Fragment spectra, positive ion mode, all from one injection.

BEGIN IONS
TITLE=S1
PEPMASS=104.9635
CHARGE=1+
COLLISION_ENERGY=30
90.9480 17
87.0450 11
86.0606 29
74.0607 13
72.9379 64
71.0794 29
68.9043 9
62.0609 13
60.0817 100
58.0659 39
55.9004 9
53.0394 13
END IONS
Probably not a sample metabolite as such: iron adduct ion, FeCH5O2+. Retention 146 s.

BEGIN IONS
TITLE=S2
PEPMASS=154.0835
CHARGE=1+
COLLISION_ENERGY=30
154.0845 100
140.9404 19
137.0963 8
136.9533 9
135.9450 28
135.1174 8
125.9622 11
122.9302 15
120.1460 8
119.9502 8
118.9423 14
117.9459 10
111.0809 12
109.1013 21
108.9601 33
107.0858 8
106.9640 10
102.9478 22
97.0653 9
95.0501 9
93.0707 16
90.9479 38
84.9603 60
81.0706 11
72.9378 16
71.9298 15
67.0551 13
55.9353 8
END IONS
The ion is C6H13NNaO2+. This ion alone may not settle the call. Some main peaks are unassigned, so the spectrum may be mixed. Retention 141 s.

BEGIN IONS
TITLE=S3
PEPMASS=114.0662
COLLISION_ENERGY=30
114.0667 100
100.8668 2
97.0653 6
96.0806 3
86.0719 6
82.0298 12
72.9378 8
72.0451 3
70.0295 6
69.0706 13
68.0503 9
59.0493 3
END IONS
Best ion formula, uncertain: C4H8N3O+. Retention 146 s.

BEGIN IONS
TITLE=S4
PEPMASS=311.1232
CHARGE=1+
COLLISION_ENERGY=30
148.0612 10 C5H10NO4+
137.0796 3
136.0759 100 C8H10NO+
132.1017 2
130.0508 2
86.0970 3
84.0454 4 C4H6NO+
END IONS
Tentatively tyrosylglutamic acid, NC(Cc1ccc(O)cc1)C(=O)NC(CCC(=O)O)C(=O)O or a related isomer (C14H18N2O6, [M+H]+). Class: Carboxylic acids and derivatives. Retention 144 s.
Structure candidates for C14H18N2O6 [M+H]+, most likely first: tyrosylglutamic acid, NC(Cc1ccc(O)cc1)C(=O)NC(CCC(=O)O)C(=O)O: 0.69; other: 0.31

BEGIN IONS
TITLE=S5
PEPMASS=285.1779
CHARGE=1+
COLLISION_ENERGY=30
154.0850 100 C6H13NNaO2+
136.0623 31
111.0121 11
86.0969 15 C5H12N+
81.9698 11
81.0699 9 C6H9+
69.9578 10
67.0551 11 C5H7+
62.0762 10
51.0074 10 H3O3+
END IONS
Best ion formula, uncertain: C12H26N2NaO4+. Retention 145 s.

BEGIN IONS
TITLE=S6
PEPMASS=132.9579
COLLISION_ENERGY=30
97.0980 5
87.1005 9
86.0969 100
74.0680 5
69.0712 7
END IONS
Likely inorganic or metal-containing ion. A better scan would help confirm this. The spectrum may be mixed. Retention 146 s.

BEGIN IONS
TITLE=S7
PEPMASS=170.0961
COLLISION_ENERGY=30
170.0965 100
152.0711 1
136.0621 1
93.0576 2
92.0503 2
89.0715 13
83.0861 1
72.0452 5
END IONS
The ion is C12H12N+. Retention 141 s.

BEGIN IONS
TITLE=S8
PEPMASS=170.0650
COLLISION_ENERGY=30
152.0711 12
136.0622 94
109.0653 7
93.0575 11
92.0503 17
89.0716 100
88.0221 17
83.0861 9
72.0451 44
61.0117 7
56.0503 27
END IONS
Fragments with one fitting formula: 109.0653 C7H9O+, 92.0503 C6H6N+, 83.0861 C6H11+, 72.0451 C3H6NO+. No formula scored well. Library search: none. Retention 145 s.

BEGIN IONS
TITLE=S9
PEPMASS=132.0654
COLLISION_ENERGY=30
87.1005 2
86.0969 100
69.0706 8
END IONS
The ion is C5H10NO3+. Some main peaks are unassigned, so the spectrum may be mixed. Retention 140 s.

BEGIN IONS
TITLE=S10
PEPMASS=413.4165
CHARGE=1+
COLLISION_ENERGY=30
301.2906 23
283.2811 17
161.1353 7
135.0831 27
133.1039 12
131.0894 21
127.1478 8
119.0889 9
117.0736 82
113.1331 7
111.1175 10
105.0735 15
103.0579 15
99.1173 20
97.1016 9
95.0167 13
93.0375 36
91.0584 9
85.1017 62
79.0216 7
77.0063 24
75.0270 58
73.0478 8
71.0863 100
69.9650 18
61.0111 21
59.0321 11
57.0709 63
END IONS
Fragments with one fitting formula: 113.1331 C8H17+, 111.1175 C8H15+, 99.1173 C7H15+, 97.1016 C7H13+, 85.1017 C6H13+, 71.0863 C5H11+. No formula scored well. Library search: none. Retention 144 s.

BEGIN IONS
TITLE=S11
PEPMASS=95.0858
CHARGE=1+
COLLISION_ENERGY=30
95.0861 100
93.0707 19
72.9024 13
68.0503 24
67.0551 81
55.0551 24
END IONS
Neutral losses: C2H4 to 67.0551. Fragments with one fitting formula: 93.0707 C7H9+. No formula scored well. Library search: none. Retention 147 s.

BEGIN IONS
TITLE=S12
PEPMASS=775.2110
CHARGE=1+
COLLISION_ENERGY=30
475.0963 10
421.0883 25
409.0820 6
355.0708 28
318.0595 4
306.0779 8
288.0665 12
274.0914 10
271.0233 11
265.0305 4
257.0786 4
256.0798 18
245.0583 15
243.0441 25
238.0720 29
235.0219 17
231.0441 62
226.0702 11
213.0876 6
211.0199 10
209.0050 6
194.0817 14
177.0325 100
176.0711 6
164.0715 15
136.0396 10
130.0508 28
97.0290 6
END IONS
Fragments with one fitting formula: 130.0508 C5H8NO3+, 97.0290 C5H5O2+. No formula scored well. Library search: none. Retention 139 s.

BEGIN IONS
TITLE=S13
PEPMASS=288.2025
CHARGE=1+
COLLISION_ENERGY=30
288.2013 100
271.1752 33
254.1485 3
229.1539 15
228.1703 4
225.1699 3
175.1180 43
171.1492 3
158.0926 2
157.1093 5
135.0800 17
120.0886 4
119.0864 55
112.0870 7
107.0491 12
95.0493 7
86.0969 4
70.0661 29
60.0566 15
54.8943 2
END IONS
Fragments with one fitting formula: 157.1093 C6H13N4O+, 112.0870 C5H10N3+, 86.0969 C5H12N+. No formula scored well. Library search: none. Retention 148 s.

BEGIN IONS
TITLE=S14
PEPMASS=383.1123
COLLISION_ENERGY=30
305.1357 2
250.0936 19 C10H12N5O3+
249.0616 5
248.0578 78
230.0484 4
204.0681 8
189.0453 2
188.0385 13 C7H10NO3S+
186.0587 2
170.0818 3
160.0429 2
145.0561 5
142.0499 7 C6H8NO3+
137.0658 3
136.0623 100 C5H6N5+
134.0277 4
115.0213 4
104.0534 3
97.0291 6 C5H5O2+
86.9903 2
70.0661 3
56.0506 2
END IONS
Likely formula C14H18N6O5S ([M+H]+, ion C14H19N6O5S+). Class: 5'-deoxyribonucleosides. Retention 144 s.

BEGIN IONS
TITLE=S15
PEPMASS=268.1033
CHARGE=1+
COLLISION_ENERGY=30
268.1057 3 C10H14N5O4+ precursor
136.0621 100 C5H6N5+
109.1013 2
95.0862 3
83.0861 2
81.0706 3
71.0862 3
69.0706 3
57.0708 4
END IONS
[M+H]+ of C10H13N5O4; probably Adenosine, Nc1ncnc2c1ncn2C1OC(CO)C(O)C1O or a near isomer. Class: Purine nucleosides. Retention 148 s.
Structure candidates for C10H13N5O4 [M+H]+, most likely first: Adenosine, Nc1ncnc2c1ncn2C1OC(CO)C(O)C1O: 0.40; other: 0.60

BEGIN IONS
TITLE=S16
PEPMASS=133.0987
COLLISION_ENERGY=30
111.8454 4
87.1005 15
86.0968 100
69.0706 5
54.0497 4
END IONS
Fragments with one fitting formula: 86.0968 C5H12N+, 69.0706 C5H9+. Possible markers: 86.0968 (leucine or isoleucine immonium). No formula scored well. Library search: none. Retention 142 s.

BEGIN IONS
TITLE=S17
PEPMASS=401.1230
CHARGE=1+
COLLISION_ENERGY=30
401.1259 2 C14H21N6O6S+ precursor
300.0785 3
266.0685 6 C13H8N5O2+
164.0572 2
150.0217 7
136.0622 67 C5H6N5+
134.0275 15 C4H8NO2S+
99.0450 3
98.0319 3
97.0290 100 C5H5O2+
88.0220 5 C3H6NS+
END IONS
Tentatively Nc1ncnc2c1ncn2C1OC(CS(=O)CCC(N)C(=O)O)C(O)C1O (C14H20N6O6S, [M+H]+). Class: 5'-deoxyribonucleosides. Retention 143 s.
Structure candidates for C14H20N6O6S [M+H]+, most likely first: Nc1ncnc2c1ncn2C1OC(CS(=O)CCC(N)C(=O)O)C(O)C1O: 0.64; other: 0.36

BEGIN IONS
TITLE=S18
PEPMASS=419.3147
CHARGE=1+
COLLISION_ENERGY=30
167.0350 3
150.0273 4
149.0231 79 C8H5O3+
86.0969 2
85.1018 49 C6H13+
71.0863 100 C5H11+
69.9442 5
57.0709 42 C4H9+
END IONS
Likely formula C26H42O4 ([M+H]+, ion C26H43O4+). The call may need more than this one scan. Retention 144 s.

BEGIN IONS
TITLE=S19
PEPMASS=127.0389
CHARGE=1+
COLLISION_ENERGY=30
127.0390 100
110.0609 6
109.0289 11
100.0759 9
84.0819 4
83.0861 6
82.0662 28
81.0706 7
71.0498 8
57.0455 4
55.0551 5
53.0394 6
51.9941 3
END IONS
Neutral losses: H2O to 109.0289, C2H2O3 to 53.0394. Fragments with one fitting formula: 109.0289 C6H5O2+, 71.0498 C4H7O+. No formula scored well. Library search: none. Retention 139 s.

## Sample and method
Sample origin: Homo sapiens
MS platform: Agilent 6545 QTOF
Material: breast cancer cells
Extract: 80% methanol
Strain: MDA-MB-231
Genotype: KDM2B knockdown (shKDM2B)
Run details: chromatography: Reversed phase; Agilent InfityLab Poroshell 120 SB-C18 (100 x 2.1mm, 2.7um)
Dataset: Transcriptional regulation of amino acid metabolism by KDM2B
